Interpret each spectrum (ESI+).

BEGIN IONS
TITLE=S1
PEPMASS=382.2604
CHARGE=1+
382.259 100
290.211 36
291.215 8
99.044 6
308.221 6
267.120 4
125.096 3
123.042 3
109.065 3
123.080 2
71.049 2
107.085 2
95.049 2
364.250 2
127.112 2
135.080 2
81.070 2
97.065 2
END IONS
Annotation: Tentative composition C21H36NO5+. Estimated probability 0.73. It comes off at 2.6 min.
Peak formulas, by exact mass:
  382.259 precursor
  364.250 C21H34NO4+ loss of H2O
  308.221 C18H30NO3+ loss of C3H6O2
  290.211 C18H28NO2+ loss of C3H8O3
  135.080 C9H11O+
  127.112 C8H15O+
  125.096 C8H13O+
  109.065 C7H9O+
  107.085 C8H11+
  99.044 C5H7O2+
  97.065 C6H9O+
  95.049 C6H7O+
  81.070 C6H9+
  71.049 C4H7O+

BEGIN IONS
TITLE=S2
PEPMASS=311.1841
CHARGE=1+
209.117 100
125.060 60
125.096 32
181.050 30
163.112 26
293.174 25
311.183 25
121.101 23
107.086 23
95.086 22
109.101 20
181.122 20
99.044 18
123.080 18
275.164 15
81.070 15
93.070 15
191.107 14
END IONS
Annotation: Tentative composition C17H27O5+. A better scan would help confirm this. Estimated probability 0.75. It comes off at 2.4 min.
Peak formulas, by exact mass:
  311.183 precursor
  293.174 C17H25O4+ loss of H2O
  275.164 C17H23O3+ loss of 2 H2O
  209.117 C12H17O3+ loss of C5H10O2
  191.107 C12H15O2+ loss of C5H12O3
  181.122 C11H17O2+ loss of C6H10O3
  181.050 C9H9O4+ loss of C8H18O
  163.112 C11H15O+ loss of C6H12O4
  125.096 C8H13O+ loss of C9H14O4
  125.060 C7H9O2+ loss of C10H18O3
  121.101 C9H13+ loss of C8H14O5
  109.101 C8H13+
  107.086 C8H11+
  99.044 C5H7O2+
  95.086 C7H11+
  93.070 C7H9+
  81.070 C6H9+

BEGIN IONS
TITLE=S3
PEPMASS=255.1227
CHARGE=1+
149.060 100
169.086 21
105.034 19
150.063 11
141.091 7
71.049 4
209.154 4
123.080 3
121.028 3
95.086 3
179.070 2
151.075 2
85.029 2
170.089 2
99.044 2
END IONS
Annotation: Tentatively 2-[2-(2-hydroxyethoxy)ethoxy]ethyl benzoate, O=C(OCCOCCOCCO)c1ccccc1 (C13H18O5, [M+H]+). Likely class: Benzene and substituted derivatives. Estimated probability 0.62. It comes off at 2.5 min.
Chance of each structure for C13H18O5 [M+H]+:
  2-[2-(2-hydroxyethoxy)ethoxy]ethyl benzoate, O=C(OCCOCCOCCO)c1ccccc1, p=0.62
  none of these, p=0.38
Peak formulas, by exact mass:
  169.086 C9H13O3+ loss of C4H6O2
  149.060 C9H9O2+ loss of C4H10O3
  141.091 C8H13O2+ loss of C5H6O3
  105.034 C7H5O+ loss of C6H14O4
  71.049 C4H7O+ loss of C9H12O4

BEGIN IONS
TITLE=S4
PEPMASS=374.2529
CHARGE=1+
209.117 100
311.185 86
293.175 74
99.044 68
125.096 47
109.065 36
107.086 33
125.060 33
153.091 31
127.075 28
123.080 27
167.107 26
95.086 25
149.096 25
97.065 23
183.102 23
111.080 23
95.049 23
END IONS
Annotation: Ion C19H36NO6+, likely [M+NH4]+ of C19H32O6; structure open. A better scan would help confirm this. Estimated probability 0.74. It comes off at 2.4 min.
Peak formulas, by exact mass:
  311.185 C17H27O5+ loss of C2H9NO
  293.175 C17H25O4+ loss of C2H11NO2
  183.102 C10H15O3+ loss of C9H21NO3
  167.107 C10H15O2+
  153.091 C9H13O2+
  149.096 C10H13O+
  127.075 C7H11O2+
  125.096 C8H13O+
  125.060 C7H9O2+
  111.080 C7H11O+
  109.065 C7H9O+
  107.086 C8H11+
  99.044 C5H7O2+
  97.065 C6H9O+
  95.086 C7H11+
  95.049 C6H7O+

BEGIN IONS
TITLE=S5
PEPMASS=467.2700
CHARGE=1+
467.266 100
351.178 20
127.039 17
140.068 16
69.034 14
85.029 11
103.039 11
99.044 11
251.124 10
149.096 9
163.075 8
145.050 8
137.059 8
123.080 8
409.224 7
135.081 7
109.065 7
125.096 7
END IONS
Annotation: Low-mass fragments fit 149.096 C10H13O+, 109.065 C7H9O+, 103.039 C4H7O3+, 85.029 C4H5O2+, 69.034 C4H5O+. Formula: undetermined. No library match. It comes off at 2.5 min.

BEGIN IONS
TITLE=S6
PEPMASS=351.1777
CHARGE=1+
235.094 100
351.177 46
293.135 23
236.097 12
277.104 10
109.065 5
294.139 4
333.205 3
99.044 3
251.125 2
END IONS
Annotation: Ion C17H28NaO6+, likely [M+Na]+ of C17H28O6; structure open. Estimated probability 0.89. It comes off at 2.5 min.
Peak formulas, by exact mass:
  351.177 precursor
  293.135 C14H22NaO5+ loss of C3H6O
  277.104 C13H18NaO5+ loss of C4H10O
  235.094 C11H16NaO4+ loss of C6H12O2
  109.065 C7H9O+

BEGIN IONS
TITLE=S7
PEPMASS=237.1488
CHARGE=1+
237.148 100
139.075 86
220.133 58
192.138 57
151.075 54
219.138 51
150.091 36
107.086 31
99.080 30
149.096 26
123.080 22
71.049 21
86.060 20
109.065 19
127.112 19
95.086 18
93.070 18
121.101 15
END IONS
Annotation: Ion C14H21O3+, likely [M+H]+ of C14H20O3; structure open. Estimated probability 0.86. It comes off at 2.6 min.
Peak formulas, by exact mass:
  237.148 precursor
  219.138 C14H19O2+ loss of H2O
  151.075 C9H11O2+ loss of C5H10O
  149.096 C10H13O+ loss of C4H8O2
  139.075 C8H11O2+ loss of C6H10O
  127.112 C8H15O+ loss of C6H6O2
  121.101 C9H13+ loss of C5H8O3
  109.065 C7H9O+ loss of C7H12O2
  107.086 C8H11+ loss of C6H10O3
  99.080 C6H11O+ loss of C8H10O2
  95.086 C7H11+ loss of C7H10O3
  93.070 C7H9+ loss of C7H12O3
  71.049 C4H7O+ loss of C10H14O2

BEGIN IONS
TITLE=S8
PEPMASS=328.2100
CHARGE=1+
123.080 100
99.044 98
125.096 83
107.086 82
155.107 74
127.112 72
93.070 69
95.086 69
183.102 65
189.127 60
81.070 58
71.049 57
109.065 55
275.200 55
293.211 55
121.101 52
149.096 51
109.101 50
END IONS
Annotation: Tentative composition C17H30NO5+. A better scan would help confirm this. Estimated probability 0.84. It comes off at 2.6 min.
Peak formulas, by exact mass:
  183.102 C10H15O3+ loss of C7H15NO2
  155.107 C9H15O2+ loss of C8H15NO3
  149.096 C10H13O+ loss of C7H17NO4
  127.112 C8H15O+
  125.096 C8H13O+
  121.101 C9H13+
  109.101 C8H13+
  109.065 C7H9O+
  107.086 C8H11+
  99.044 C5H7O2+
  95.086 C7H11+
  93.070 C7H9+
  81.070 C6H9+
  71.049 C4H7O+

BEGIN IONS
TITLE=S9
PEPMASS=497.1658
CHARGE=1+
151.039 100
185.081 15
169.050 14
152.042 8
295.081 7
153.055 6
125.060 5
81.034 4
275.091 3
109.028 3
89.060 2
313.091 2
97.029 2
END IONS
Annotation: Tentatively COc1cc(C(=O)OCC2OC(Oc3cc(OC)c(OC)c(OC)c3)C(O)C(O)C2O)ccc1O or a related isomer (C23H28O12, [M+H]+). Likely class: Tannins. Estimated probability 0.53. It comes off at 2.4 min.
Chance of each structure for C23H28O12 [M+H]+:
  COc1cc(C(=O)OCC2OC(Oc3cc(OC)c(OC)c(OC)c3)C(O)C(O)C2O)ccc1O, p=0.53
  none of these, p=0.47
Peak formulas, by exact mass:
  295.081 C14H15O7+
  185.081 C9H13O4+
  169.050 C8H9O4+
  153.055 C8H9O3+
  151.039 C8H7O3+
  125.060 C7H9O2+

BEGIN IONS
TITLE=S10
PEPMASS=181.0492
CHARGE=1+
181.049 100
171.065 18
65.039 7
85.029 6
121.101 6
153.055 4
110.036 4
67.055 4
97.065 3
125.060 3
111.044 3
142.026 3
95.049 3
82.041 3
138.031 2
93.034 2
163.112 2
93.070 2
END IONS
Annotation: Tentatively Syringic acid, COc1cc(C(=O)O)cc(OC)c1O (C9H10O5, [M+H-H2O]+). Estimated probability 0.56. It comes off at 2.4 min.
Chance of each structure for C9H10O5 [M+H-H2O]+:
  Syringic acid, COc1cc(C(=O)O)cc(OC)c1O, p=0.56
  3-Hydroxy-4,5-dimethoxybenzoic acid, COc1cc(C(=O)O)cc(O)c1OC, p=0.05
  none of these, p=0.39
Peak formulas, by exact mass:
  181.049 precursor
  153.055 C8H9O3+ loss of CO
  142.026 C6H6O4+•
  138.031 C7H6O3+•
  125.060 C7H9O2+ loss of C2O2
  111.044 C6H7O2+ loss of C3H2O2
  110.036 C6H6O2+•
  97.065 C6H9O+ loss of C3O3
  95.049 C6H7O+ loss of C3H2O3
  93.070 C7H9+ loss of C2O4
  93.034 C6H5O+ loss of C3H4O3
  85.029 C4H5O2+ loss of C5H4O2
  67.055 C5H7+ loss of C4H2O4
  65.039 C5H5+ loss of C4H4O4

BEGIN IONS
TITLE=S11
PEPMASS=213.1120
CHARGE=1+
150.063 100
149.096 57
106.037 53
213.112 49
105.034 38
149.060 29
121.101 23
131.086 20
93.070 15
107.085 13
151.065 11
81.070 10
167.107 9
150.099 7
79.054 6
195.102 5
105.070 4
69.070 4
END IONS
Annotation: Ion C11H17O4+, likely [M+H]+ of C11H16O4; structure open. Estimated probability 0.82. It comes off at 2.4 min.
Peak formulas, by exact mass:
  213.112 precursor
  195.102 C11H15O3+ loss of H2O
  167.107 C10H15O2+ loss of CH2O2
  149.096 C10H13O+ loss of CH2O2 + H2O
  149.060 C9H9O2+ loss of C2H8O2
  131.086 C10H11+ loss of CH6O4
  121.101 C9H13+ loss of C2H4O4
  107.085 C8H11+ loss of C3H6O4
  105.070 C8H9+ loss of C3H8O4
  105.034 C7H5O+ loss of C4H12O3
  93.070 C7H9+ loss of C4H8O4
  81.070 C6H9+ loss of C5H8O4
  79.054 C6H7+ loss of C5H10O4
  69.070 C5H9+ loss of C6H8O4

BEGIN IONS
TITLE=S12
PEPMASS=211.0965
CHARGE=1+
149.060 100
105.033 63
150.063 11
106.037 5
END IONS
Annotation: Tentatively 2-(2-Hydroxyethoxy)ethyl benzoate, O=C(OCCOCCO)c1ccccc1 or a related isomer (C11H14O4, [M+H]+). Likely class: Benzene and substituted derivatives. Estimated probability 0.52. It comes off at 2.4 min.
Chance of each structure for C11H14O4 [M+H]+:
  2-(2-Hydroxyethoxy)ethyl benzoate, O=C(OCCOCCO)c1ccccc1, p=0.44
  none of these, p=0.56
Peak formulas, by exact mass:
  149.060 C9H9O2+ loss of C2H6O2
  105.033 C7H5O+ loss of C4H10O3

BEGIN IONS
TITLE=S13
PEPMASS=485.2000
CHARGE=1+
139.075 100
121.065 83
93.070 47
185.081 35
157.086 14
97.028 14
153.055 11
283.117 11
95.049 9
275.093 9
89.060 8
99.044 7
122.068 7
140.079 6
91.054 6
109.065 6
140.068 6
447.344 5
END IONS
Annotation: Tentative composition C21H34NaO11+. A better scan would help confirm this. Estimated probability 0.74. It comes off at 2.5 min.
Peak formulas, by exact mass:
  185.081 C9H13O4+
  157.086 C8H13O3+
  153.055 C8H9O3+
  139.075 C8H11O2+
  121.065 C8H9O+
  109.065 C7H9O+
  99.044 C5H7O2+
  97.028 C5H5O2+
  95.049 C6H7O+
  93.070 C7H9+
  91.054 C7H7+
  89.060 C4H9O2+

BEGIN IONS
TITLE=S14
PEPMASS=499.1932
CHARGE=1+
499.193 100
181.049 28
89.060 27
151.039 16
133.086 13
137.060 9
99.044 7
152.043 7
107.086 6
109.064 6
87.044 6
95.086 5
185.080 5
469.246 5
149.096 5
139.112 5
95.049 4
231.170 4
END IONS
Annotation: Tentative composition C25H32NaO9+. This ion alone may not settle the call. Estimated probability 0.70. It comes off at 2.4 min.
Peak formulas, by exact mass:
  499.193 precursor
  185.080 C9H13O4+
  181.049 C9H9O4+
  151.039 C8H7O3+
  149.096 C10H13O+
  139.112 C9H15O+
  137.060 C8H9O2+
  133.086 C6H13O3+
  109.064 C7H9O+
  107.086 C8H11+
  99.044 C5H7O2+
  95.086 C7H11+
  95.049 C6H7O+
  89.060 C4H9O2+
  87.044 C4H7O2+

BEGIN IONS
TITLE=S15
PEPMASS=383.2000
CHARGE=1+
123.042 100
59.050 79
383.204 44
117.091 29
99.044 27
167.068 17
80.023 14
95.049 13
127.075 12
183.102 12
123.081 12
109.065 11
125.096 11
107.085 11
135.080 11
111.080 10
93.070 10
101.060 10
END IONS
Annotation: Low-mass fragments fit 107.085 C8H11+, 93.070 C7H9+, 80.023 C3H2N3+, 59.050 C3H7O+. Formula: undetermined. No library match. It comes off at 2.6 min.

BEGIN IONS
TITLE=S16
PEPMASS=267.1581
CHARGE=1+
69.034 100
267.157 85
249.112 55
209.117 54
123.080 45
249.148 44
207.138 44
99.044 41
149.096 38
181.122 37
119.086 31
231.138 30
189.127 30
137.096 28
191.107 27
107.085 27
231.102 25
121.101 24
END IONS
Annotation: Neutral losses: H2O to 249.148, 2 H2O to 231.138, C2H4O2 to 207.138, C6H10O4 to 121.101. Low-mass fragments fit 121.101 C9H13+, 119.086 C9H11+, 107.085 C8H11+, 69.034 C4H5O+. Formula: undetermined. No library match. It comes off at 2.4 min.

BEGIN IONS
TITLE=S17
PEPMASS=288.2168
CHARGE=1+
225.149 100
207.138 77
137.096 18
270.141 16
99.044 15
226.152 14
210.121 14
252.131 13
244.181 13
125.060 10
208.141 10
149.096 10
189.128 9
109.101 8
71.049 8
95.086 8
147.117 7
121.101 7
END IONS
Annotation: Ion C15H30NO4+, likely [M+NH4]+ of C15H26O4; structure open. Estimated probability 0.80. It comes off at 2.3 min.
Peak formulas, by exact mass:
  225.149 C13H21O3+ loss of C2H9NO
  207.138 C13H19O2+ loss of C2H11NO2
  189.128 C13H17O+ loss of C2H13NO3
  149.096 C10H13O+ loss of C5H17NO3
  147.117 C11H15+ loss of C4H15NO4
  137.096 C9H13O+ loss of C6H17NO3
  125.060 C7H9O2+ loss of C8H21NO2
  121.101 C9H13+ loss of C6H17NO4
  109.101 C8H13+ loss of C7H17NO4
  99.044 C5H7O2+ loss of C10H23NO2
  95.086 C7H11+ loss of C8H19NO4
  71.049 C4H7O+

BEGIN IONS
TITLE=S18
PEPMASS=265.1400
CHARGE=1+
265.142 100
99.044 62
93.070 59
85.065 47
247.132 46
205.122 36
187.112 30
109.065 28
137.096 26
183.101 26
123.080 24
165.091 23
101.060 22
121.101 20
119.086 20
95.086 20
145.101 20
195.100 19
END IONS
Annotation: Low-mass fragments fit 121.101 C9H13+, 95.086 C7H11+, 93.070 C7H9+. Formula candidates: C10H21N2O6+ (62% of fragment height). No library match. It comes off at 2.6 min.

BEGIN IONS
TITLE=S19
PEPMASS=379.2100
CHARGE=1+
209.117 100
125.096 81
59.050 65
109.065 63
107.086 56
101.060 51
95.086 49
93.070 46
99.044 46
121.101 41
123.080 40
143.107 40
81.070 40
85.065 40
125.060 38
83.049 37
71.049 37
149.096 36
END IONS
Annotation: Formula candidates: C21H31O6+ (100% of fragment height). The first would be C21H30O6 as [M+H]+. Assuming C21H31O6+: main product ions: 209.117 C12H17O3+, 149.096 C10H13O+, 143.107 C8H15O2+, 125.096 C8H13O+, 125.060 C7H9O2+, 121.101 C9H13+, 109.065 C7H9O+, 107.086 C8H11+, 101.060 C5H9O2+, 99.044 C5H7O2+, 95.086 C7H11+, 93.070 C7H9+, 85.065 C5H9O+, 83.049 C5H7O+, 81.070 C6H9+, 71.049 C4H7O+, 59.050 C3H7O+. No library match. It comes off at 2.5 min.

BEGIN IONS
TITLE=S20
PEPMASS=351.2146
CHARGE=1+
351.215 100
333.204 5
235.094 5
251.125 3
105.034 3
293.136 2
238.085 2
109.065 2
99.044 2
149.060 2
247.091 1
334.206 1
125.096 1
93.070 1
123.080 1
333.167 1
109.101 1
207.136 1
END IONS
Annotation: Tentative composition C18H32NaO5+. Estimated probability 0.61. It comes off at 2.5 min.
Peak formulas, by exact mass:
  351.215 precursor
  333.204 C18H30NaO4+ loss of H2O
  293.136 C14H22NaO5+ loss of C4H10
  251.125 C12H20NaO4+ loss of C6H12O
  235.094 C11H16NaO4+ loss of C7H16O
  207.136 C11H20NaO2+ loss of C7H12O3
  149.060 C9H9O2+
  125.096 C8H13O+
  109.101 C8H13+
  109.065 C7H9O+
  105.034 C7H5O+
  99.044 C5H7O2+
  93.070 C7H9+

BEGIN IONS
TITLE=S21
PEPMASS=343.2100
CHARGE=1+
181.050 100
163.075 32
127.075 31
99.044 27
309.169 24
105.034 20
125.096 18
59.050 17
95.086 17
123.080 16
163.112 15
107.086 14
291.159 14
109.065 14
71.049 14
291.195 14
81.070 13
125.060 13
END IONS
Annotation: Ion C18H31O6+, likely [M+H]+ of C18H30O6; structure open. Estimated probability 0.80. It comes off at 2.6 min.
Peak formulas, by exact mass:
  309.169 C17H25O5+ loss of CH6O
  291.159 C17H23O4+ loss of CH8O2
  181.050 C9H9O4+ loss of C9H22O2
  163.112 C11H15O+ loss of C7H16O5
  163.075 C10H11O2+ loss of C8H20O4
  127.075 C7H11O2+
  125.096 C8H13O+
  125.060 C7H9O2+
  109.065 C7H9O+
  107.086 C8H11+
  105.034 C7H5O+
  99.044 C5H7O2+
  95.086 C7H11+
  81.070 C6H9+
  71.049 C4H7O+
  59.050 C3H7O+

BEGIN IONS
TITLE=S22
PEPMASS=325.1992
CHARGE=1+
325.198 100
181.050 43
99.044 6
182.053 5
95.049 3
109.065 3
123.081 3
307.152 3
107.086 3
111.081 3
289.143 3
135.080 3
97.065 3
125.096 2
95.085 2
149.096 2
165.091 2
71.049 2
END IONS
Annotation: Formula candidates: C18H29O5+ (86% of fragment height). Assuming C18H29O5+: fragment formulas: 181.050 C9H9O4+, 165.091 C10H13O2+, 149.096 C10H13O+, 135.080 C9H11O+, 125.096 C8H13O+, 111.081 C7H11O+, 109.065 C7H9O+, 107.086 C8H11+, 99.044 C5H7O2+, 97.065 C6H9O+, 95.085 C7H11+, 95.049 C6H7O+, 71.049 C4H7O+. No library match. It comes off at 2.4 min.

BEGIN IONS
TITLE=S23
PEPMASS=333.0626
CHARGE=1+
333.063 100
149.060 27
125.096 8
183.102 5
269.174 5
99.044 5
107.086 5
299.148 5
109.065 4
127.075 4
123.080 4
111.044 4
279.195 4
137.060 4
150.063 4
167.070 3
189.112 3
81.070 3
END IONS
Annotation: [M+Na]+ of C12H14N4O4S; probably Sulfadimethoxine, COc1cc(NS(=O)(=O)c2ccc(N)cc2)nc(OC)n1 or a near isomer. This ion alone may not settle the call. Estimated probability 0.70. It comes off at 2.6 min.
Peak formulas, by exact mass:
  333.063 precursor
  183.102 C11H14NNa+•
  167.070 C9H11O3+ loss of C3H3N4NaOS
  149.060 C9H9O2+ loss of C3H5N4NaO2S
  137.060 C8H9O2+ loss of C4H5N4NaO2S
  127.075 C7H11O2+
  125.096 C8H13O+
  111.044 C6H7O2+
  109.065 C7H9O+
  107.086 C8H11+
  99.044 C5H7O2+
  81.070 C6H9+

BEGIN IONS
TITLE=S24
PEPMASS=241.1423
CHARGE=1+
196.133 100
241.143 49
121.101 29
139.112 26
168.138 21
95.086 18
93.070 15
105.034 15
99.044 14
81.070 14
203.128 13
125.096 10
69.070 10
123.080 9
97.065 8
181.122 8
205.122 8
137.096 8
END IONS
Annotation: Tentative composition C13H21O4+. Estimated probability 0.87. It comes off at 2.4 min.
Chance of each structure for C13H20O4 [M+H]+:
  bis(prop-2-enyl) heptanedioate, C=CCOC(=O)CCCCCC(=O)OCC=C, p=0.04
  C#CCOC(=O)CCCCCCCCC(=O)O (in silico), p=0.03
  9-acetyloxynona-2,7-dienyl acetate, CC(=O)OCC=CCCCC=CCOC(C)=O, p=0.03
  none of these, p=0.90
Peak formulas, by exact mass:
  241.143 precursor
  205.122 C13H17O2+ loss of 2 H2O
  203.128 C10H19O4+ loss of C3H2
  181.122 C11H17O2+ loss of C2H4O2
  139.112 C9H15O+ loss of C4H6O3
  137.096 C9H13O+ loss of C4H8O3
  125.096 C8H13O+ loss of C5H8O3
  121.101 C9H13+ loss of C4H8O4
  105.034 C7H5O+ loss of C6H16O3
  99.044 C5H7O2+ loss of C8H14O2
  97.065 C6H9O+ loss of C7H12O3
  95.086 C7H11+ loss of C6H10O4
  93.070 C7H9+ loss of C6H12O4
  81.070 C6H9+ loss of C7H12O4
  69.070 C5H9+ loss of C8H12O4

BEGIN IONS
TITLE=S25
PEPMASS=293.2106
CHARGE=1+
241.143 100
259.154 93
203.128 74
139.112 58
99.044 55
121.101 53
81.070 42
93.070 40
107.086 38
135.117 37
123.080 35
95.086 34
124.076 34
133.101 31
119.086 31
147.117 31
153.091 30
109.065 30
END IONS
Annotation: The ion is C18H29O3+. Estimated probability 1.00. It comes off at 2.4 min.
Peak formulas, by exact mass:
  153.091 C9H13O2+ loss of C9H16O
  147.117 C11H15+ loss of C7H14O3
  139.112 C9H15O+ loss of C9H14O2
  135.117 C10H15+ loss of C8H14O3
  133.101 C10H13+ loss of C8H16O3
  121.101 C9H13+ loss of C9H16O3
  119.086 C9H11+ loss of C9H18O3
  109.065 C7H9O+ loss of C11H20O2
  107.086 C8H11+ loss of C10H18O3
  99.044 C5H7O2+ loss of C13H22O
  95.086 C7H11+ loss of C11H18O3
  93.070 C7H9+
  81.070 C6H9+

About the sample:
Source: Homo sapiens
Mass spectrometer: Q Exactive
This injection: extract: ethanol-water (9:1); time: day 6; method: C18 reverse phase, positive ESI, Q Exactive; material: oral cavity swab
